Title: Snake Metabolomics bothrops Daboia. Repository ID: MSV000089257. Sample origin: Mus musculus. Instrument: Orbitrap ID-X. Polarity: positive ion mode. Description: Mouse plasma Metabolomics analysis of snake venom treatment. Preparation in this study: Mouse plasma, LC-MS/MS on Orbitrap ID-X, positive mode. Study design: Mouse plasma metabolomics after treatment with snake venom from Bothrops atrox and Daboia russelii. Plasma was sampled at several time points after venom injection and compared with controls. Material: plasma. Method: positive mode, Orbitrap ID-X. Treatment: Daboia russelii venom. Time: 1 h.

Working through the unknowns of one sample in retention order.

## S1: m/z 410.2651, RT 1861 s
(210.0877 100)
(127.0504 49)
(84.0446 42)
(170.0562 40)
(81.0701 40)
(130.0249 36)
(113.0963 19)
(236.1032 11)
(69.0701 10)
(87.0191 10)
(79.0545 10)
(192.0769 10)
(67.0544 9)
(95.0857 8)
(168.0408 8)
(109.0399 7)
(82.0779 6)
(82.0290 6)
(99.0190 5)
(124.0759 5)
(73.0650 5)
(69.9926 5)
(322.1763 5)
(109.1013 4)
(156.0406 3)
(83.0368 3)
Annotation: No formula scored well. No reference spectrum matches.

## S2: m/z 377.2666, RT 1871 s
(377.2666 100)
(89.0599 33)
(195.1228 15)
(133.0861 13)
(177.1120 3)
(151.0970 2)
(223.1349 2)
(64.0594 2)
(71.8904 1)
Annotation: Ranked ion formulas (unconfirmed): C18H37N2O6+ (score 0.10, explains 81%). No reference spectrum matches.

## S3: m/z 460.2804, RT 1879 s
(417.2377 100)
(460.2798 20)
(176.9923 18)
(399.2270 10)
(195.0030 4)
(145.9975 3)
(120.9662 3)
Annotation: Assigned ions: 417.2377 C19H39NaO6P+, 399.2270 C19H37NaO5P+, 176.9923 C3H7NaO5P+. Tentatively the lipid LPE O-16:1 (C21H44NO6P, [M+Na]+). Estimated probability 0.54.

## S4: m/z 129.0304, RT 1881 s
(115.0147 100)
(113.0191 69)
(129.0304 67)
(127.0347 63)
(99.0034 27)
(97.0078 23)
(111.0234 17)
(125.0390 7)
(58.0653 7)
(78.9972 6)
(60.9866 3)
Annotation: Likely magnesium adduct ion: MgC6H5N2+. Estimated probability 0.94.

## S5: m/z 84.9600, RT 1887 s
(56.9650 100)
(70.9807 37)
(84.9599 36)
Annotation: Likely calcium adduct ion: CaCHO2+. Estimated probability 0.93.

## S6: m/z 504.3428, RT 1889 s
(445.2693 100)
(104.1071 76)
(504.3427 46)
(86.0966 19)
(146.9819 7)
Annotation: Precursor loses C3H9N to 445.2693. Main product ions: 445.2693 C21H43NaO6P+, 146.9819 C2H5NaO4P+, 104.1071 C5H14NO+, 86.0966 C5H12N+. Tentatively the lipid LPC O-16:0 (C24H52NO6P, [M+Na]+). Estimated probability 0.64.

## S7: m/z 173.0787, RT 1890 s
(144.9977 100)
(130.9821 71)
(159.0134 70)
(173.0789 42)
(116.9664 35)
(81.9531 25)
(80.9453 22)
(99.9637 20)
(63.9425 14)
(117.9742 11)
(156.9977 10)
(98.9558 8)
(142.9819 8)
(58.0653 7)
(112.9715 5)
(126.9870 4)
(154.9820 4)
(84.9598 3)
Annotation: Tentative composition C6H14NaO4+. Much of the strong signal is not assigned to this ion.

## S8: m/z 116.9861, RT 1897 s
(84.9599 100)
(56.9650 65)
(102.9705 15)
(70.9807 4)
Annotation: Likely inorganic or metal-containing ion. Estimated probability 0.80.

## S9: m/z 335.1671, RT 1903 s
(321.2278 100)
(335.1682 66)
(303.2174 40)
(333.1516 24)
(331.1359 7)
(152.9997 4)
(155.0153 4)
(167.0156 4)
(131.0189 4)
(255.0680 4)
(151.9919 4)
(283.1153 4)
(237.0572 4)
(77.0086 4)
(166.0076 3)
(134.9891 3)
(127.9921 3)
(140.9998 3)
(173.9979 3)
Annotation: Likely iron adduct ion: FeC18H31O2+. A better scan would help confirm this. Estimated probability 0.73.

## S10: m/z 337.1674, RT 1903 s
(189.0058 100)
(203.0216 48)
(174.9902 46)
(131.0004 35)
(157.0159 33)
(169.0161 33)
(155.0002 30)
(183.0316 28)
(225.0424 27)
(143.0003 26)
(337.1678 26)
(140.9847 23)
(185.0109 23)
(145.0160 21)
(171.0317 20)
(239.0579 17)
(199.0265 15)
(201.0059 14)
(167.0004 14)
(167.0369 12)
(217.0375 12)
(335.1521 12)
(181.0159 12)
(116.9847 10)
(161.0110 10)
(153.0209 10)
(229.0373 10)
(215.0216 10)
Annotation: Likely metal adduct ion. Estimated probability 0.88.

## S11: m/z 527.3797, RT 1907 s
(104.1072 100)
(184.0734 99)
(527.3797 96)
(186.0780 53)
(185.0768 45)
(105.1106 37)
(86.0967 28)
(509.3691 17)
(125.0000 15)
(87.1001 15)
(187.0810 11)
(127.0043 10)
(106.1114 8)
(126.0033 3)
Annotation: Precursor loses H2O to 509.3691. No formula scored well. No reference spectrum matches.

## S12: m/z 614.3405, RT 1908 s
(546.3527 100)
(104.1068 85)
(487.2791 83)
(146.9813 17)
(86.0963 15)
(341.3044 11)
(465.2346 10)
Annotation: No formula scored well. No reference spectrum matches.

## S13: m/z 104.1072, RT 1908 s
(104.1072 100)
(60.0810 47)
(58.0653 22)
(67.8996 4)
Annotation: Precursor loses C2H6O to 58.0653. Assigned ions: 60.0810 C3H10N+, 58.0653 C3H8N+. Tentative composition C5H14NO+. Class: Organonitrogen compounds. Possibly formed in the source. Estimated probability 0.80.

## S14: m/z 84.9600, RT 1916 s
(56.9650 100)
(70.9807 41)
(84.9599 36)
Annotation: Likely calcium adduct ion: CaCHO2+. Estimated probability 0.93.

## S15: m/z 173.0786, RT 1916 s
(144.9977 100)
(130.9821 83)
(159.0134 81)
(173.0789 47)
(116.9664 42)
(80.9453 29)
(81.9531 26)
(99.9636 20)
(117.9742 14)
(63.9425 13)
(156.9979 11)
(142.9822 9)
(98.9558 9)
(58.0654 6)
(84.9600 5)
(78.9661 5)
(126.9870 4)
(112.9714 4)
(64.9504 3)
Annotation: Tentative composition C6H14NaO4+. Much of the strong signal is not assigned to this ion.

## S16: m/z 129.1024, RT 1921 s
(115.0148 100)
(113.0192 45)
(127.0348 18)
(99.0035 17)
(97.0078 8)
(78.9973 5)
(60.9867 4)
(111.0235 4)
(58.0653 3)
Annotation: The ion is C6H13N2O+. Possibly formed in the source. Much of the strong signal is not assigned to this ion.

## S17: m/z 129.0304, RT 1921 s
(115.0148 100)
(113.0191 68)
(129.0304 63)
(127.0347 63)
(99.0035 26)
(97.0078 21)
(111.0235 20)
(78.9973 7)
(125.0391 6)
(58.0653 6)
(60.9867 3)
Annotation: Likely magnesium adduct ion: MgC6H5N2+. Estimated probability 0.94.

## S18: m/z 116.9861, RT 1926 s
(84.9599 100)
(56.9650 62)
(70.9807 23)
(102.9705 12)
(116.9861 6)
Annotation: Likely inorganic or metal-containing ion. Estimated probability 0.80.

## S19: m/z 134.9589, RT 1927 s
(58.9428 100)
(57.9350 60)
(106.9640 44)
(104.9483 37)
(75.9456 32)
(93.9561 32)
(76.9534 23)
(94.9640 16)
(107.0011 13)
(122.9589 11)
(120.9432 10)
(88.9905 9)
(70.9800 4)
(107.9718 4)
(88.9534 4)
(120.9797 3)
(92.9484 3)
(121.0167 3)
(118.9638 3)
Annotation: Likely inorganic or metal-containing ion. Estimated probability 0.80.
